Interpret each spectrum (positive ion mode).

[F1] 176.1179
productMz=94.065; y=5; ann=C6H8N+ loss of C4H6N2
productMz=133.075; y=6; ann=C8H9N2+ loss of C2H5N
productMz=134.071; y=19; ann=C7H8N3+ loss of C3H6
productMz=135.055; y=7
productMz=135.066; y=14
productMz=135.091; y=12; ann=C8H11N2+ loss of C2H3N
productMz=135.926; y=8
productMz=136.021; y=7
productMz=136.086; y=16; ann=C7H10N3+ loss of C3H4
productMz=148.087; y=9; ann=C8H10N3+ loss of C2H4
productMz=153.937; y=29
productMz=158.071; y=7
productMz=159.066; y=9
productMz=176.118; y=100; ann=precursor
Interpretation: Best ion formula, uncertain: C10H14N3+. It comes off at 9.3 min.

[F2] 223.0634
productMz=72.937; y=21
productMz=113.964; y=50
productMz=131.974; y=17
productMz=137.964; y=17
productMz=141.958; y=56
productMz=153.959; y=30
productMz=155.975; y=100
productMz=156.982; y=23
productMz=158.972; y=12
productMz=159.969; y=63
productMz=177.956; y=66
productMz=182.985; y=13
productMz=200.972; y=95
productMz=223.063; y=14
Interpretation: Reads as inorganic or metal-containing ion. It comes off at 9.2 min.

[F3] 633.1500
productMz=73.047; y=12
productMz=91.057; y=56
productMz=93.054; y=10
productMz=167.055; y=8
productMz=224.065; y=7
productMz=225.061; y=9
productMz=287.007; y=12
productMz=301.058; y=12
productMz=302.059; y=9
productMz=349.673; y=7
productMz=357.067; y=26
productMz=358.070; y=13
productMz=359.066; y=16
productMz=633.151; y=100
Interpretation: Formula: undetermined. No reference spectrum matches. It comes off at 9.3 min.

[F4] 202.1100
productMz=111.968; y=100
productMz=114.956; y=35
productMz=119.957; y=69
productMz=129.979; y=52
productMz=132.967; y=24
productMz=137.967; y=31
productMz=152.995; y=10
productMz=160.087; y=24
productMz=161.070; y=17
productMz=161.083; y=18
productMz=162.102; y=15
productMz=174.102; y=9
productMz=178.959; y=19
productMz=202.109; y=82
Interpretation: Best ion formula, uncertain: C10H12N5+. The call may need more than this one scan. It comes off at 9.4 min.

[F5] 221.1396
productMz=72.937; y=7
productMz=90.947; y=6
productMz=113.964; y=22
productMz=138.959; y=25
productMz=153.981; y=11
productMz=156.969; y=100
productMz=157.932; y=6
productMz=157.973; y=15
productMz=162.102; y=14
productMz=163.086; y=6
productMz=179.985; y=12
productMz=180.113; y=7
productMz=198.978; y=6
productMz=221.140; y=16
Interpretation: Reads as inorganic or metal-containing ion. It comes off at 9.4 min.

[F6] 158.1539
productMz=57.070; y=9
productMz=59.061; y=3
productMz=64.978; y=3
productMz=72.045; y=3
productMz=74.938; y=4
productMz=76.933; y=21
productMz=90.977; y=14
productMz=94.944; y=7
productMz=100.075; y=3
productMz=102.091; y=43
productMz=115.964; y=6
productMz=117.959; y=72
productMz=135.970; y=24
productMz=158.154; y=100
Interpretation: Ion C9H20NO+, likely [M+H]+ of C9H19NO; structure open. It comes off at 9.4 min.

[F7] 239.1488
productMz=60.045; y=2
productMz=68.026; y=3
productMz=69.070; y=5; ann=C5H9+
productMz=69.906; y=2
productMz=89.060; y=100; ann=C4H9O2+
productMz=90.977; y=5
productMz=91.054; y=12; ann=C7H7+
productMz=97.101; y=3
productMz=104.924; y=3
productMz=111.117; y=3
productMz=133.086; y=33; ann=C6H13O3+
productMz=175.986; y=4
productMz=204.122; y=3
productMz=239.152; y=4
Interpretation: [M+H]+ of C10H22O6; best candidate, uncertain: pentaethylene glycol, OCCOCCOCCOCCOCCO. Likely class: Organooxygen compounds. It comes off at 9.3 min.
Structure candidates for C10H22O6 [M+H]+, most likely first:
- pentaethylene glycol, OCCOCCOCCOCCOCCO, p=65%
- not listed, p=35%

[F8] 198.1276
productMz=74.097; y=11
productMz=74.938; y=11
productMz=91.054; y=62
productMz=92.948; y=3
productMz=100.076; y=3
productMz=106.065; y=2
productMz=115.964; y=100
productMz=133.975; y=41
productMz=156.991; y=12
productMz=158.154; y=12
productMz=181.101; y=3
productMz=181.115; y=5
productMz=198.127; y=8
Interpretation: Composition C14H16N+; not identified further. Much of the strong signal is not assigned to this ion. It comes off at 9.4 min.

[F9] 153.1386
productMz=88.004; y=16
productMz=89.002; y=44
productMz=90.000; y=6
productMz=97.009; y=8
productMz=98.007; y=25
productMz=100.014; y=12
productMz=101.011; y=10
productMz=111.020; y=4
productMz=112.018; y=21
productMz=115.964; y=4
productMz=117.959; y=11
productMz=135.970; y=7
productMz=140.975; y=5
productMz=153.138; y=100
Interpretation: Best ion formula, uncertain: C9H17N2+. This ion alone may not settle the call. Much of the strong signal is not assigned to this ion. It comes off at 9.4 min.

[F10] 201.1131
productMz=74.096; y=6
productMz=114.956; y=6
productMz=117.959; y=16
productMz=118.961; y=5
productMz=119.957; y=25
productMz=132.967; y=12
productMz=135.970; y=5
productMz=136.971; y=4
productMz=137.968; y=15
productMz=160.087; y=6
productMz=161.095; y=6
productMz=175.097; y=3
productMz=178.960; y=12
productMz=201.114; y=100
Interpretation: Reads as inorganic or metal-containing ion. A better scan would help confirm this. It comes off at 9.4 min.

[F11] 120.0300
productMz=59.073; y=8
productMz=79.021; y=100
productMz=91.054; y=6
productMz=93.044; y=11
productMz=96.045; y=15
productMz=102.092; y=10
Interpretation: Formula: undetermined. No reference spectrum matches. It comes off at 9.3 min.

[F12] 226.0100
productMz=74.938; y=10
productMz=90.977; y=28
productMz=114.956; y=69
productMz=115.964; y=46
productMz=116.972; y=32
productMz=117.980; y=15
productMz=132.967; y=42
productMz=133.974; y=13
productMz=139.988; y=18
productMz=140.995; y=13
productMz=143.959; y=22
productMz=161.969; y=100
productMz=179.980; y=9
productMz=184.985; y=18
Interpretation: Reads as inorganic or metal-containing ion. It comes off at 9.3 min.

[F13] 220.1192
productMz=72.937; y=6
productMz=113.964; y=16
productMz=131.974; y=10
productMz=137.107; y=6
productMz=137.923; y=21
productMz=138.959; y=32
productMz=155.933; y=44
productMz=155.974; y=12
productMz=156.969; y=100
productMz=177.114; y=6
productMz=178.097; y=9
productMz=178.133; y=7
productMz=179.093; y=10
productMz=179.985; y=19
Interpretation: Best ion formula, uncertain: C10H14N5O+. The call may need more than this one scan. Much of the strong signal is not assigned to this ion. It comes off at 9.3 min.

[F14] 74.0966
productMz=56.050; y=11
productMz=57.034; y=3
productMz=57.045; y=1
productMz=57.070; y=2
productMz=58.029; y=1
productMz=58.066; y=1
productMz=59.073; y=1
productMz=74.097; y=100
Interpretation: Ion C4H12N+, likely [M+H]+ of C4H11N; structure open. It comes off at 9.3 min.

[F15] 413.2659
productMz=90.977; y=22
productMz=161.133; y=3; ann=C12H17+
productMz=171.006; y=6
productMz=301.140; y=28; ann=C16H22NaO4+
productMz=343.231; y=3
productMz=413.265; y=100; ann=precursor
Interpretation: Tentatively Dioctyl Phthalate, CCCCCCCCOC(=O)c1ccccc1C(=O)OCCCCCCCC or a related isomer (C24H38O4, [M+Na]+). Likely class: Benzene and substituted derivatives. It comes off at 9.3 min.
Structure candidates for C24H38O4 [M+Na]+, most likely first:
- Dioctyl Phthalate, CCCCCCCCOC(=O)c1ccccc1C(=O)OCCCCCCCC, p=43%
- Diisooctyl phthalate, CC(C)CCCCCOC(=O)c1ccccc1C(=O)OCCCCCC(C)C, p=7%
- CCCCCCC(C)OC(=O)c1ccccc1C(=O)OC(C)CCCCCC, p=5%
- not listed, p=45%

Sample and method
Source given for the study: food fermentation metagenome
Instrument: Q Exactive
Preparation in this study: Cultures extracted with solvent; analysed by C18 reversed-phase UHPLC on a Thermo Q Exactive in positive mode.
Method: C18 RP-UHPLC positive, Q Exactive
Dataset: cheese cultures - Jan 2018
Accession: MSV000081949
